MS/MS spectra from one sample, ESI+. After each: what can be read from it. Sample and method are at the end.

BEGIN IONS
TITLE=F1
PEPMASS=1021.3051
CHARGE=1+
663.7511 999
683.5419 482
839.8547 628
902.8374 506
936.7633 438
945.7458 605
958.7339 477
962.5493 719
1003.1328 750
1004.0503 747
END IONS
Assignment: Best ion formula, uncertain: C47H54N2NaO22+. Another ion of the same compound would help confirm this. tR 24.7 min.

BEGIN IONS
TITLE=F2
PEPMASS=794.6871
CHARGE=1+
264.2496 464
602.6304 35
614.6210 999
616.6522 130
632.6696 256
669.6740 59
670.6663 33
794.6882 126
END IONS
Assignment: Ion formula C48H92NO7+; adduct and structure open. This scan alone may not settle the call. tR 24.6 min.

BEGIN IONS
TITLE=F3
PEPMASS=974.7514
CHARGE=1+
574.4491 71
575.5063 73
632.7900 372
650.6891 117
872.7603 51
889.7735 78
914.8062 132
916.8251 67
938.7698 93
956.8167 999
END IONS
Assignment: Best ion formula, uncertain: C54H104NO13+. This scan alone may not settle the call. Much of the strong signal is not assigned to this ion. tR 24.1 min.

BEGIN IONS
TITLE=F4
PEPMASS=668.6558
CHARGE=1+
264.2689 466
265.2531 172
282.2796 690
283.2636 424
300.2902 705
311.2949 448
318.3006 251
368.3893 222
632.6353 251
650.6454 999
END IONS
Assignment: Probably Cer 42:0;O3, C42H85NO4, as [M+H]+. Estimated probability 0.75. tR 24.9 min.
Fragment ions: 264.2689 = C18H34N+; 265.2531 = C18H33O+; 282.2796 = C18H36NO+; 283.2636 = C18H35O2+; 300.2902 = C18H38NO2+; 311.2949 = C20H39O2+; 318.3006 = C18H40NO3+; 368.3893 = C24H50NO+; 632.6353 = C42H82NO2+ (loss of 2 H2O); 650.6454 = C42H84NO3+ (loss of H2O)

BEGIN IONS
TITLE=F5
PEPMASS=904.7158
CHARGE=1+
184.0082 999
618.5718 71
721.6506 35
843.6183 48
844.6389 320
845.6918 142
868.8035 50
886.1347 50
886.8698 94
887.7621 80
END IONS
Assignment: Best ion formula, uncertain: C54H99NO7P+. This scan alone may not settle the call. Estimated probability 0.79. tR 24.1 min.

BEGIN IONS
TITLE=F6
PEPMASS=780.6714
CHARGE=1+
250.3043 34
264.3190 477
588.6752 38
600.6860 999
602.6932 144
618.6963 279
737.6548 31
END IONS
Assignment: Ion formula C47H90NO7+; adduct and structure open. This scan alone may not settle the call. Much of the strong signal is not assigned to this ion. tR 24.1 min.

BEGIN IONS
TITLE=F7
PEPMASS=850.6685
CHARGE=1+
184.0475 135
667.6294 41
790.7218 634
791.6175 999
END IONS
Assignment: Probably PC 42:3, C50H94NO8P, as [M+H-H2O]+. Estimated probability 0.72. tR 23.9 min.
Fragment ions: 791.6175 = C47H86NO6P+•

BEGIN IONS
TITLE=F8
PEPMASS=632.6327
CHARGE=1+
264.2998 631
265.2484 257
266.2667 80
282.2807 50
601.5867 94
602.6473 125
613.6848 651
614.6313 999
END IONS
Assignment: Ion formula C42H82NO2+; adduct and structure open. This scan alone may not settle the call. Much of the strong signal is not assigned to this ion. tR 24.5 min.

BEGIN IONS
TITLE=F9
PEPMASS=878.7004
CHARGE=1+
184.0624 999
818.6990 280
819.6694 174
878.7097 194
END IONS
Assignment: Best ion formula, uncertain: C52H97NO7P+. This scan alone may not settle the call. Much of the strong signal is not assigned to this ion. tR 24.1 min.

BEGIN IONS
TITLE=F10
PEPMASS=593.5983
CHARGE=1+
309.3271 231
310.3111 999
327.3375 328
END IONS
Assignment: [M+H]+ of C38H76N2O2; probably CCCCCCCCCCCCCCCCCC(=O)NCCNC(=O)CCCCCCCCCCCCCCCCC or a near isomer. Likely class: Fatty Acyls. Estimated probability 0.75. tR 24.0 min.
Possible structures for C38H76N2O2 [M+H]+ (probability): CCCCCCCCCCCCCCCCCC(=O)NCCNC(=O)CCCCCCCCCCCCCCCCC: 75%; other: 25%
Fragment ions: 309.3271 = C20H41N2+; 310.3111 = C20H40NO+; 327.3375 = C20H43N2O+

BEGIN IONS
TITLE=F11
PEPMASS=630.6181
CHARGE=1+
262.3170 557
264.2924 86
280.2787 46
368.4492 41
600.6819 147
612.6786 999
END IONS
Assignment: Ion formula C42H80NO2+; adduct and structure open. This scan alone may not settle the call. Much of the strong signal is not assigned to this ion. tR 24.7 min.

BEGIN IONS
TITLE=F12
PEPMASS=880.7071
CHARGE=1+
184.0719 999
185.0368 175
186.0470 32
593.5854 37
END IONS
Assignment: Best ion formula, uncertain: C52H97NO7P+. The selected precursor is its M+2 isotope peak. tR 23.9 min.

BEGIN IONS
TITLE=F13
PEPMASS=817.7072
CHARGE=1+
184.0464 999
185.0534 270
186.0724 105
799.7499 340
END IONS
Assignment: Best ion formula, uncertain: C47H96N2O6P+. The selected precursor is its M+2 isotope peak. tR 24.5 min.

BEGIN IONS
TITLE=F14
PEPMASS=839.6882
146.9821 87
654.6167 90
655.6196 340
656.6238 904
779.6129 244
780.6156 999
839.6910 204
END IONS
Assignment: Best ion formula, uncertain: C47H95N2NaO6P+. The selected precursor is its M+2 isotope peak. Estimated probability 0.68. tR 24.4 min.

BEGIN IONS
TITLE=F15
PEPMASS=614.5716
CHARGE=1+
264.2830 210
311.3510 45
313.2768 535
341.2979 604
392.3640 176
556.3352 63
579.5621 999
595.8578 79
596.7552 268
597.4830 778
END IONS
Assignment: Best ion formula, uncertain: C37H76NO5+. tR 24.3 min.

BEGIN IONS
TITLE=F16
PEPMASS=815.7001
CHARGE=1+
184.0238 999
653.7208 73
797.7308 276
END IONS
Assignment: Ion formula C47H96N2O6P+; adduct and structure open. This scan alone may not settle the call. tR 24.7 min.

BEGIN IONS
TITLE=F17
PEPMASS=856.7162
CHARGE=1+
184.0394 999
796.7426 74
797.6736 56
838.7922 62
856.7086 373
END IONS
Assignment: Tentatively the lipid PC O-42:2 (C50H98NO7P, [M+H]+). This scan alone may not settle the call. Estimated probability 0.68. tR 24.8 min.
Fragment ions: 184.0394 = C11H6NO2+; 856.7086 = C50H99NO7P+ (precursor)

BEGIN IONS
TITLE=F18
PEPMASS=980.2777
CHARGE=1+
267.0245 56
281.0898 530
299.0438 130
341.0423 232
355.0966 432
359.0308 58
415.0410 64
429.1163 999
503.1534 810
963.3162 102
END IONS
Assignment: Ion C45H51NNaO22+, likely [M+Na]+ of C45H51NO22; structure open. This scan alone may not settle the call. Estimated probability 0.87. tR 24.7 min.
Fragment ions: 281.0898 = C13H15NO6+•; 299.0438 = C15H9NO6+•; 341.0423 = C19H10NaO5+; 355.0966 = C23H15O4+; 429.1163 = C20H22NaO9+

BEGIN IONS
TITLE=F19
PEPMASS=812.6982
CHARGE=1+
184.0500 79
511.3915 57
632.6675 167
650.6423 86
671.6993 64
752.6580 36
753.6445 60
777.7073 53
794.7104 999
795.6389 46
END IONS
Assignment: Best ion formula, uncertain: C48H94NO8+. This scan alone may not settle the call. Much of the strong signal is not assigned to this ion. tR 24.6 min.

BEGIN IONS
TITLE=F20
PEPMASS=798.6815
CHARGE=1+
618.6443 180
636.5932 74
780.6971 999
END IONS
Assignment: Best ion formula, uncertain: C47H92NO8+. Much of the strong signal is not assigned to this ion. tR 24.1 min.

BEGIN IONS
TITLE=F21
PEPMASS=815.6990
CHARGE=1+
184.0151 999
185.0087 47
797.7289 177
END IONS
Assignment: Tentatively the lipid SM 42:1;O2 (C47H95N2O6P, [M+H]+). Estimated probability 0.62. tR 23.9 min.
Fragment ions: 184.0151 = C7H7NO3P+

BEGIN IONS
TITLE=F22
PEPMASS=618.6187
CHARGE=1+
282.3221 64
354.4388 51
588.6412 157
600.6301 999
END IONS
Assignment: Ion formula C41H80NO2+; adduct and structure open. This scan alone may not settle the call. Much of the strong signal is not assigned to this ion. tR 24.9 min.

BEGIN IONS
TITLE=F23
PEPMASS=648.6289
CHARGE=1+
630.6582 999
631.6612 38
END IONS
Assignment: Ion formula C42H82NO3+; adduct and structure open. This scan alone may not settle the call. Much of the strong signal is not assigned to this ion. tR 24.5 min.

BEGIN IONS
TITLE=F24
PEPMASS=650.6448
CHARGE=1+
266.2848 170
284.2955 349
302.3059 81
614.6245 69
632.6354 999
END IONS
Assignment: Tentatively the lipid Cer 42:1;O2 (C42H83NO3, [M+H]+). Estimated probability 0.67. tR 24.8 min.
Fragment ions: 266.2848 = C18H36N+; 284.2955 = C18H38NO+; 302.3059 = C18H40NO2+; 614.6245 = C42H80NO+ (loss of 2 H2O); 632.6354 = C42H82NO2+ (loss of H2O)

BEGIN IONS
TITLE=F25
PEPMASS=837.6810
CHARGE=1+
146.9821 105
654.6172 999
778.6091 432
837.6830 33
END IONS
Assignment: Probably SM 42:1;O2, C47H95N2O6P, as [M+Na]+. Estimated probability 0.83. tR 24.3 min.
Fragment ions: 146.9821 = C2H5NaO4P+; 778.6091 = C44H86NNaO6P+ (loss of C3H9N); 837.6830 = C47H95N2NaO6P+ (precursor)

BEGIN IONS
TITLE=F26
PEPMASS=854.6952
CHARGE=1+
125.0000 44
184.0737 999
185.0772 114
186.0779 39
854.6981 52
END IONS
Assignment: Ion C50H97NO7P+, likely [M+H]+ of C50H96NO7P; structure open. Estimated probability 0.80. tR 24.0 min.
Fragment ions: 125.0000 = C2H6O4P+; 184.0737 = C5H15NO4P+; 854.6981 = C50H97NO7P+ (precursor)

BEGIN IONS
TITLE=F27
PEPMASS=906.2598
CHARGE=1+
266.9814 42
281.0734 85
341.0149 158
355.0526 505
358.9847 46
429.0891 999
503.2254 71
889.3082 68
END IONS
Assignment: Likely siloxane background ion. Estimated probability 0.95. tR 24.2 min.

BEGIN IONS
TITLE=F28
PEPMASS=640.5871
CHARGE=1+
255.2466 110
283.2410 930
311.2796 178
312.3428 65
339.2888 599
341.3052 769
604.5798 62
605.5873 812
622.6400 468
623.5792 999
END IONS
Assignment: Best ion formula, uncertain: C39H78NO5+. This scan alone may not settle the call. tR 24.4 min.

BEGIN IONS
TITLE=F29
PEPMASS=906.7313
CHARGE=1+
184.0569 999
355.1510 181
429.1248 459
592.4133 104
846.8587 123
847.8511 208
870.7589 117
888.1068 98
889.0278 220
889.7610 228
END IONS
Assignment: Best ion formula, uncertain: C54H101NO7P+. This scan alone may not settle the call. tR 24.6 min.

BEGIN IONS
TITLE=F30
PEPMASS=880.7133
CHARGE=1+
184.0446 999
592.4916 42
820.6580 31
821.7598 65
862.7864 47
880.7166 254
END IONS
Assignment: Best ion formula, uncertain: C52H99NO7P+. This scan alone may not settle the call. tR 24.3 min.

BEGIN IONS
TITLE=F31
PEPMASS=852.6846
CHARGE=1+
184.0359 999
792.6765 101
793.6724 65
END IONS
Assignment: Best ion formula, uncertain: C50H95NO7P+. This scan alone may not settle the call. tR 24.0 min.

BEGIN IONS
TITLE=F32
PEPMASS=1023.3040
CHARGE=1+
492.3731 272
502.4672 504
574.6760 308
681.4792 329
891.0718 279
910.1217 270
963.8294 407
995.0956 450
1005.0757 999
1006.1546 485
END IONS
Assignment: Best ion formula, uncertain: C45H55N2O25+. Another ion of the same compound would help confirm this. Much of the strong signal is not assigned to this ion. tR 24.7 min.

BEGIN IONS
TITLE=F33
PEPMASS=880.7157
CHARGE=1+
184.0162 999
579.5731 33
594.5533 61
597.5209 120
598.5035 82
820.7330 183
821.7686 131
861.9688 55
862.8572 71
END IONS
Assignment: Tentatively the lipid PC O-44:4 (C52H98NO7P, [M+H]+). Estimated probability 0.68. tR 24.9 min.
Fragment ions: 184.0162 = C7H7NO3P+

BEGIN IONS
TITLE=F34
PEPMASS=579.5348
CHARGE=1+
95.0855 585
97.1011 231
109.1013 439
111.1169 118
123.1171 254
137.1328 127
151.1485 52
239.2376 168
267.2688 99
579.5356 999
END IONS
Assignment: Best ion formula, uncertain: C37H71O4+. tR 24.2 min.
Fragment ions: 95.0855 = C7H11+; 97.1011 = C7H13+; 109.1013 = C8H13+; 111.1169 = C8H15+; 123.1171 = C9H15+; 137.1328 = C10H17+; 151.1485 = C11H19+; 239.2376 = C16H31O+; 267.2688 = C18H35O+; 579.5356 = C37H71O4+ (precursor)

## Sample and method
Mass spectrometer: LTQ Velos ETD
Study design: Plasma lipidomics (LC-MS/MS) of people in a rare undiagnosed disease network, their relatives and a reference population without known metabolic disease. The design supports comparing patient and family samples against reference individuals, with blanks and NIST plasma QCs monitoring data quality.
Method: LC-MS/MS lipidomics positive mode
Run type: pooled QC
Title: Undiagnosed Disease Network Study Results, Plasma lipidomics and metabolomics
